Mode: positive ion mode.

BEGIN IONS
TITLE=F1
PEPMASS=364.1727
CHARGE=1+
364.1732 100 precursor
304.1516 34 C15H23NNaO4+
162.1277 31 C11H16N+
244.1315 5 C13H19NNaO2+
106.0650 4 C7H8N+
163.1311 2
135.1168 2 C10H15+
84.0809 1
93.0699 1
305.1553 1
133.0886 1
79.0545 1
145.1012 1
322.0223 1
END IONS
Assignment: Best ion formula, uncertain: C17H27NNaO6+. Estimated probability 0.71. tR 4.8 min.

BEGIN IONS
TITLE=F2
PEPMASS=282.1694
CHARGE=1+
162.1278 100 C11H16N+
79.0544 15 C6H7+
106.0652 14 C7H8N+
133.0887 11
84.0809 9 C5H10N+
145.1011 8 C11H13+
135.1169 7 C10H15+
93.0700 7 C7H9+
163.1313 5
120.0808 5 C8H10N+
92.0496 4
107.0856 3
180.1385 3
147.1044 3
END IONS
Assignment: C15H24NO4+; most likely C15H23NO4 as [M+H]+. No structure assigned. Estimated probability 0.86. tR 4.8 min.

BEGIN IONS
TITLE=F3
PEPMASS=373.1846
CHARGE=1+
133.1011 100 C10H13+
105.0699 78 C8H9+
91.0542 41 C7H7+
119.0855 9 C9H11+
55.0547 6 C4H7+
134.1048 5
131.0856 4 C10H11+
106.0733 3
165.0911 2
93.0698 2
81.0701 2
79.0544 2
97.0649 1
END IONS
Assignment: Best ion formula, uncertain: C18H29O8+. A better scan would help confirm this. Estimated probability 0.56. tR 4.8 min.

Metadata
Organism: Mus musculus
Mass spectrometer: Q Exactive
Preparation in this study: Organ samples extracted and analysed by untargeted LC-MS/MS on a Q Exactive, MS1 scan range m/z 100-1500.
Material: brain
Sex: female
Study: ABX 3D Mouse Plates 22-28
